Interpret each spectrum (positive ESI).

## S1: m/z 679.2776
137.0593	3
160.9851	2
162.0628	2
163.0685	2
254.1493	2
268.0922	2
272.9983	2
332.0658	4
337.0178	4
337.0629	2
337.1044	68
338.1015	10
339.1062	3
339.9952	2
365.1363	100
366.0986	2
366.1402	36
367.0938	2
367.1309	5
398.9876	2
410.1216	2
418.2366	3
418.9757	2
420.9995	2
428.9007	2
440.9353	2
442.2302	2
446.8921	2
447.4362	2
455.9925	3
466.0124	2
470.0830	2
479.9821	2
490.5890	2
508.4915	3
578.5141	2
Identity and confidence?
No confident match or formula. Eluted at 35 s.

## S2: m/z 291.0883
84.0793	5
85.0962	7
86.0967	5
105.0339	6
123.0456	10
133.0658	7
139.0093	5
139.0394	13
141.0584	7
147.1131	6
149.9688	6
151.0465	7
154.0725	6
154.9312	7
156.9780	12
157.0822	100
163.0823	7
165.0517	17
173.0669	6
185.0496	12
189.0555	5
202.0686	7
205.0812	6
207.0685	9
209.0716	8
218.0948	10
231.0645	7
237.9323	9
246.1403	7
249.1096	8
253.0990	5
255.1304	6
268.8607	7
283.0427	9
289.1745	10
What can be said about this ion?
Low-mass fragments fit 139.0394 C7H7O3+, 86.0967 C5H12N+. Eluted at 43 s.

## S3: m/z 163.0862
80.9423	6
81.0711	5
97.9919	7
105.0326	100	C7H5O+ loss of C2H6N2
105.0550	6
106.0363	9
109.0225	4
117.0536	19
127.0388	5
127.0756	25
128.0927	8
131.0339	8
136.9669	6
139.0516	7
140.0549	7
150.9909	7
151.0505	13
153.0509	12
157.0959	7
Best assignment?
Likely formula C9H10N2O ([M+H]+, ion C9H11N2O+). Likely class: Benzene and substituted derivatives. Estimated probability 0.76. Eluted at 40 s.
Candidates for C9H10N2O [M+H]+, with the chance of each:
Phenidone, O=C1CCN(c2ccccc2)N1 0.13
not listed 0.87

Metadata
Organism: Homo sapiens
Instrument: maXis
Preparation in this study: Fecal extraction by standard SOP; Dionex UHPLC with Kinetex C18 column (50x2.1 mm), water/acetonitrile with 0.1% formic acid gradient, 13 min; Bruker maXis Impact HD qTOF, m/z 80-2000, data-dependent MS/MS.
This injection: material: feces
Project: Danone fermentation study
MassIVE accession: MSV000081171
